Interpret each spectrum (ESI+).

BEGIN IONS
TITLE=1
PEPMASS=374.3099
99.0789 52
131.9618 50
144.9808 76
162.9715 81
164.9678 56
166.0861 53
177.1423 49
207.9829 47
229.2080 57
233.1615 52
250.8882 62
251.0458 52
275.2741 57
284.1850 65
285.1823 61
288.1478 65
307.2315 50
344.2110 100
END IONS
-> Tentative composition C24H40NO2+. This scan alone may not settle the call. It comes off at 456 s.

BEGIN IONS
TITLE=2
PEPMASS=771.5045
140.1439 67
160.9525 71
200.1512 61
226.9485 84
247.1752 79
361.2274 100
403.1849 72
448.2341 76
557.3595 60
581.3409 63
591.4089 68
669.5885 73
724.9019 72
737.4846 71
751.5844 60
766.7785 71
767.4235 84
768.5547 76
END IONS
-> Tentative composition C41H67N6O8+. This ion alone may not settle the call. (p = 0.64). It comes off at 364 s.
Peak formulas, by exact mass: 140.1439 C9H18N+; 200.1512 C8H18N5O+; 247.1752 C10H23N4O3+; 448.2341 C24H34NO7+

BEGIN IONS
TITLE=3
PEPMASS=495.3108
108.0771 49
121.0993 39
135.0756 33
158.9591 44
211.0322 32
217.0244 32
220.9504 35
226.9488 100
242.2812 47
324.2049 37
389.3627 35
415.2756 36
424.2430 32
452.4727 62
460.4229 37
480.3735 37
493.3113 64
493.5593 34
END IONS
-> Tentative composition C29H44NaO5+. This ion alone may not settle the call. It comes off at 608 s.

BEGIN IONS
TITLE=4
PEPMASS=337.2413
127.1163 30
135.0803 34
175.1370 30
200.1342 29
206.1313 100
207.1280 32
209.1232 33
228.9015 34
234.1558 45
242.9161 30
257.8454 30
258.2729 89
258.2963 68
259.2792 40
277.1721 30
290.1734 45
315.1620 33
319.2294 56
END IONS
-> Tentative composition C20H33O4+. This scan alone may not settle the call. It comes off at 338 s.

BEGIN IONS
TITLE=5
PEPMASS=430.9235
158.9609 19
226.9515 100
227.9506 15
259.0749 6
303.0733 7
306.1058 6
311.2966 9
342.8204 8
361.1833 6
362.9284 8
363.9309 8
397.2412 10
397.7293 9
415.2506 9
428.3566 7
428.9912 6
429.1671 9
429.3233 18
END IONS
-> Likely inorganic or metal-containing ion. This scan alone may not settle the call. (p = 0.60). It comes off at 639 s.

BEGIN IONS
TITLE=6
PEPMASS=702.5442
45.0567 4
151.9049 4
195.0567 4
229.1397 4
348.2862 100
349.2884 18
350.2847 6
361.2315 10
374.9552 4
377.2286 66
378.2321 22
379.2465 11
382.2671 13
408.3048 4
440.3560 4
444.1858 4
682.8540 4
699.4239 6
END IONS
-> Tentative composition C39H77NO7P+. It comes off at 417 s.

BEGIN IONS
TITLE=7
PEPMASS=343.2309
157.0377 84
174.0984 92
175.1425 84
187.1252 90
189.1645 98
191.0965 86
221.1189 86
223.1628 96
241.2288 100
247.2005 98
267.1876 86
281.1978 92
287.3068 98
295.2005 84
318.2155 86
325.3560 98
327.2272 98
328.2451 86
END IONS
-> Tentative composition C22H31O3+. This scan alone may not settle the call. It comes off at 438 s.

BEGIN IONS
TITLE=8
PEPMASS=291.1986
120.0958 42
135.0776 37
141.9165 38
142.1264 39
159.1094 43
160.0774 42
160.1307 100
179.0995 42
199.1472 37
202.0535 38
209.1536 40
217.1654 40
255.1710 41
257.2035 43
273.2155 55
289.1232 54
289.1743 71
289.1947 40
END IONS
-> Tentative composition C18H27O3+. This scan alone may not settle the call. It comes off at 282 s.

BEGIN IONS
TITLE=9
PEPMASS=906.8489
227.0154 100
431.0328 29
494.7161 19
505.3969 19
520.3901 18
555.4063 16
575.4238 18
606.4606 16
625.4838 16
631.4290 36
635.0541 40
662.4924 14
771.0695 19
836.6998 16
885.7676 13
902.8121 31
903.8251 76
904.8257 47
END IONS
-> Tentative composition C57H112NO6+. Much of the strong signal is not assigned to this ion. It comes off at 702 s.

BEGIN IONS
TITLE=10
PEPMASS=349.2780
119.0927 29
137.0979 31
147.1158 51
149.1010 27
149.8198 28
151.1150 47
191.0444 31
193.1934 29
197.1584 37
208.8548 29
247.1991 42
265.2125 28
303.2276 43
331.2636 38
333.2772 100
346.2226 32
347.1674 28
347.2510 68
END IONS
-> Tentative composition C22H37O3+. This scan alone may not settle the call. It comes off at 498 s.

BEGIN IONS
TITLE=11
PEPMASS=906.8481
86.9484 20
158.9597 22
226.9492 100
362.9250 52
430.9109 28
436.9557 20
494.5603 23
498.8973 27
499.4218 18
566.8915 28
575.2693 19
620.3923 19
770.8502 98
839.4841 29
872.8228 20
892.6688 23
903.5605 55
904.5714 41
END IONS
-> Tentative composition C57H112NO6+. This scan alone may not settle the call. Much of the strong signal is not assigned to this ion. It comes off at 748 s.

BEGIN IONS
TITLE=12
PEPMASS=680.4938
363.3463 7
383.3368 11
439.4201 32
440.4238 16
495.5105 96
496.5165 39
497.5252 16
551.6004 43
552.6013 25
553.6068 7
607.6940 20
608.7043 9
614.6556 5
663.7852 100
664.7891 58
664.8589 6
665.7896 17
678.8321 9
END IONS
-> Likely inorganic or metal-containing ion. (p = 0.80). It comes off at 725 s.

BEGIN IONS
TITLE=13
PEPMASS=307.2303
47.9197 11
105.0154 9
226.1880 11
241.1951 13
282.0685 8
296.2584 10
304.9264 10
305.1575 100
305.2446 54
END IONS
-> Tentative composition C19H31O3+. This scan alone may not settle the call. It comes off at 601 s.

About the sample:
Sample origin: Cyanobacteria
MS platform: maXis
Preparation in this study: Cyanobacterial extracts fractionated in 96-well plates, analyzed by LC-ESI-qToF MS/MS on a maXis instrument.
Method: LC-ESI-qToF MS/MS, maXis
Study: Cyanobacteria
